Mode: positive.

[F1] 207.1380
57.071	408	C4H9+ loss of C9H10O2
105.070	42	C8H9+ loss of C5H10O2
107.086	56	C8H11+ loss of C5H8O2
109.102	68	C8H13+ loss of C5H6O2
115.964	213
119.086	52	C9H11+ loss of C4H8O2
133.101	55	C10H13+ loss of C3H6O2
133.974	92
147.117	53	C11H15+ loss of C2H4O2
151.075	745	C9H11O2+ loss of C4H8
161.096	46	C11H13O+ loss of C2H6O
184.910	49
189.127	42
207.138	999	C13H19O2+ (precursor)
Identity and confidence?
Ion C13H19O2+, likely [M+H]+ of C13H18O2; structure open. Observed at 8.6 min.

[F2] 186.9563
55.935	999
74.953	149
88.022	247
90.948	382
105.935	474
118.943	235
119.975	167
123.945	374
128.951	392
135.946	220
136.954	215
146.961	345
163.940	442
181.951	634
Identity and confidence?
Reads as inorganic or metal-containing ion. Observed at 8.5 min.

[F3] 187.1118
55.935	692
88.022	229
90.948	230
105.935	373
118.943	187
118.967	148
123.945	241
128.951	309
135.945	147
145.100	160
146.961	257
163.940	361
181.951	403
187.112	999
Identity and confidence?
Ion formula C13H15O+; adduct and structure open. This ion alone may not settle the call. Some main peaks are unassigned, so the spectrum may be mixed. Observed at 8.9 min.

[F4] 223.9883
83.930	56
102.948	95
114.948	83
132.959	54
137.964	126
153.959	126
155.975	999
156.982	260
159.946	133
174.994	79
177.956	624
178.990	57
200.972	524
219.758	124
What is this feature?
Reads as inorganic or metal-containing ion. Observed at 8.6 min.

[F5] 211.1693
55.055	438	C4H7+ loss of C9H16O2
67.055	474	C5H7+ loss of C8H16O2
69.071	412	C5H9+ loss of C8H14O2
81.070	528	C6H9+ loss of C7H14O2
83.086	411	C6H11+ loss of C7H12O2
93.070	231	C7H9+ loss of C6H14O2
95.086	999	C7H11+ loss of C6H12O2
97.102	219	C7H13+ loss of C6H10O2
109.101	484	C8H13+ loss of C5H10O2
119.086	256
123.081	213	C8H11O+ loss of C5H12O
133.101	256	C10H13+ loss of C3H10O2
175.148	409	C13H19+ loss of 2 H2O
211.169	268	C13H23O2+ (precursor)
What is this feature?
Probably FA 13:1;O, C13H24O3, as [M+H-H2O]+. Observed at 8.7 min.

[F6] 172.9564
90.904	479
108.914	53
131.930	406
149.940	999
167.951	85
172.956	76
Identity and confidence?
Reads as inorganic or metal-containing ion. Observed at 8.7 min.

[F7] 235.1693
57.034	258	C3H5O+ loss of C12H18O
57.071	212	C4H9+ loss of C11H14O2
93.070	66	C7H9+ loss of C8H14O2
95.086	79	C7H11+ loss of C8H12O2
119.086	113	C9H11+ loss of C6H12O2
121.101	429	C9H13+ loss of C6H10O2
133.101	91	C10H13+ loss of C5H10O2
135.117	106	C10H15+ loss of C5H8O2
179.107	71	C11H15O2+ loss of C4H8
179.143	465	C12H19O+ loss of C3H4O
189.164	138	C14H21+ loss of CH2O2
217.159	154	C15H21O+ loss of H2O
220.103	135
235.169	999	C15H23O2+ (precursor)
Which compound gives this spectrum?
Ion C15H23O2+, likely [M+H]+ of C15H22O2; structure open. Observed at 8.9 min.

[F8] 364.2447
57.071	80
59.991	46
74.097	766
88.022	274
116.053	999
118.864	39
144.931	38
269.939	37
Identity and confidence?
Ion formula probably C19H35NNaO4+. This ion alone may not settle the call. Some main peaks are unassigned, so the spectrum may be mixed. Observed at 8.7 min.

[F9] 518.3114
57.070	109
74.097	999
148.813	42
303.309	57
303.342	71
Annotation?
Formula candidates: C29H44NO7+ 0.57. If C29H44NO7+: fragments: 74.097 C4H12N+, 57.070 C4H9+. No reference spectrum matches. Observed at 8.7 min.

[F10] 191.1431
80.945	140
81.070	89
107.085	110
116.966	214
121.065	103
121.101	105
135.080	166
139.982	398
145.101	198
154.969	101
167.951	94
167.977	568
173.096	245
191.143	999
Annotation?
Ion formula C13H19O+; adduct and structure open. This scan alone may not settle the call. Observed at 8.5 min.

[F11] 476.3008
57.071	102	C4H9+
74.097	999	C4H12N+
75.101	41
203.855	48
218.095	184
224.081	40
225.902	43
300.943	46
303.323	52
361.121	40
Which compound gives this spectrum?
Ion formula probably C27H42NO6+. This scan alone may not settle the call. Observed at 8.4 min.

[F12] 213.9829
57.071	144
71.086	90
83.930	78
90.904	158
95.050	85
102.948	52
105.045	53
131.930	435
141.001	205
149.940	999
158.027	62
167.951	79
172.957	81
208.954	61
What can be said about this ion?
Reads as inorganic or metal-containing ion. This scan alone may not settle the call. Observed at 8.4 min.

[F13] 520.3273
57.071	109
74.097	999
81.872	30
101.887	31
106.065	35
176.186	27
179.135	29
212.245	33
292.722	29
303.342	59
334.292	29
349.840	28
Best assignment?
Small ions: 74.097 C4H12N+, 57.071 C4H9+. Formula candidates: C29H46NO7+ 0.49. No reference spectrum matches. Observed at 8.8 min.

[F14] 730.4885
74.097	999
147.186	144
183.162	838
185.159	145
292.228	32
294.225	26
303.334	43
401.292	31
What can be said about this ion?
Small ions: 74.097 C4H12N+. Formula candidates: C42H68NO9+ 0.62. If right, neutral C42H67NO9, [M+H]+. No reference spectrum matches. Observed at 8.3 min.

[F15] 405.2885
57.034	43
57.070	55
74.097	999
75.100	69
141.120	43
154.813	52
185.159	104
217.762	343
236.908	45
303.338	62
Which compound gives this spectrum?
Small ions: 74.097 C4H12N+, 57.070 C4H9+. Formula: undetermined. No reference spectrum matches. Observed at 8.4 min.

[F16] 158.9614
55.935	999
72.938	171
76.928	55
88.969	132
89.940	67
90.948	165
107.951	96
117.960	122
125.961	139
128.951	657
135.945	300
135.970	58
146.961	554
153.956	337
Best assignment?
Reads as inorganic or metal-containing ion. Observed at 8.5 min.

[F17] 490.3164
57.071	124	C4H9+
74.097	999	C4H12N+
177.025	56
189.157	44
217.868	98
217.893	201
279.278	46
303.342	68
478.814	47
What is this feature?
Ion formula probably C28H44NO6+. This scan alone may not settle the call. Observed at 8.8 min.

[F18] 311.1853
57.071	186	C4H9+
74.097	38
111.044	69	C6H7O2+
125.060	30
153.055	115	C8H9O3+ loss of C9H18O2
181.050	45	C9H9O4+ loss of C8H18O
181.121	38
191.106	54
209.094	42
209.117	999	C12H17O3+ loss of C5H10O2
237.112	560
237.137	40
255.122	32
265.158	36
Identity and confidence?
Ion C17H27O5+, likely [M+H]+ of C17H26O5; structure open. Observed at 8.6 min.

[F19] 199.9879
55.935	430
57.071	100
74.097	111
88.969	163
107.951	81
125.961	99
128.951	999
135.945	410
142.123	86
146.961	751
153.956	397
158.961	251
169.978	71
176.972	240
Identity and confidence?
Reads as inorganic or metal-containing ion. Observed at 8.5 min.

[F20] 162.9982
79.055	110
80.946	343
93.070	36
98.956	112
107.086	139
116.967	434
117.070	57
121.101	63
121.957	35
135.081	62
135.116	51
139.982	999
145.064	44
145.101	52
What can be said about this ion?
Reads as inorganic or metal-containing ion. This scan alone may not settle the call. Observed at 8.4 min.

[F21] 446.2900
57.071	106	C4H9+
74.097	999	C4H12N+
232.060	44	C12H10NO4+
246.899	46
303.332	52
What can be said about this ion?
Ion formula probably C26H40NO5+. This ion alone may not settle the call. Observed at 8.5 min.

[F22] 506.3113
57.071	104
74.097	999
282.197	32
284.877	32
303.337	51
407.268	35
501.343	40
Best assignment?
Small ions: 74.097 C4H12N+. Formula candidates: C28H44NO7+ 0.23. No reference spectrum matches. Observed at 8.6 min.

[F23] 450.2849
57.070	104	C4H9+
74.097	999	C4H12N+
93.116	39
161.091	43
220.098	168	C12H14NO3+
290.231	42
428.105	42
Best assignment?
Ion formula probably C25H40NO6+. This scan alone may not settle the call. Observed at 8.7 min.

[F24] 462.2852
57.070	106	C4H9+
74.097	999
113.993	38
130.044	40
147.877	38
194.793	45
220.251	134
279.138	41
Which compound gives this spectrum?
Ion formula probably C26H40NO6+. Observed at 8.4 min.

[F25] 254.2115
55.055	67	C4H7+ loss of C11H21NO2
67.055	169	C5H7+ loss of C10H21NO2
69.070	48	C5H9+ loss of C10H19NO2
79.055	48	C6H7+ loss of C9H21NO2
81.070	215	C6H9+ loss of C9H19NO2
83.086	55	C6H11+ loss of C9H17NO2
93.070	95	C7H9+ loss of C8H19NO2
95.086	330	C7H11+ loss of C8H17NO2
98.985	999
109.101	236	C8H13+ loss of C7H15NO2
121.101	106	C9H13+ loss of C6H15NO2
135.117	58	C10H15+ loss of C5H13NO2
Identity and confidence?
Ion formula C15H28NO2+; adduct and structure open. Observed at 8.7 min.

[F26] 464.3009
51.054	32
57.070	114	C4H9+
69.915	36
74.097	999
217.880	108
217.907	158
303.337	58
What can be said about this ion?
Ion formula C26H42NO6+; adduct and structure open. This scan alone may not settle the call. Observed at 8.5 min.

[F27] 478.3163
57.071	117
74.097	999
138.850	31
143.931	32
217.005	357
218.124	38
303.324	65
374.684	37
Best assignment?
Small ions: 74.097 C4H12N+, 57.071 C4H9+. Formula: undetermined. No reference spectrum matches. Observed at 8.6 min.

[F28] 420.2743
55.061	36
57.070	106	C4H9+
73.013	37
74.097	999	C4H12N+
89.077	35
217.756	257
262.853	42
303.323	77
411.269	43
What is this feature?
Ion formula probably C24H38NO5+. This scan alone may not settle the call. Observed at 8.9 min.

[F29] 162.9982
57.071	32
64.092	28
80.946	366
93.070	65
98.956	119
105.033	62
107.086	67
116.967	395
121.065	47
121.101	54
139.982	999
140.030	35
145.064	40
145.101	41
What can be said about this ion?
Reads as inorganic or metal-containing ion. Observed at 8.8 min.

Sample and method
Source given for the study: environmental samples
Mass spectrometer: Q Exactive
Setting: CTD cast seawater
Material: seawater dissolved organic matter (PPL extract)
Method: LC-MS/MS positive mode, Q Exactive
Project: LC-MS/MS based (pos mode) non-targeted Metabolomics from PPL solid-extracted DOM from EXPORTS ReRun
Keywords: dom, EXPORTS, Marine Metabolomics
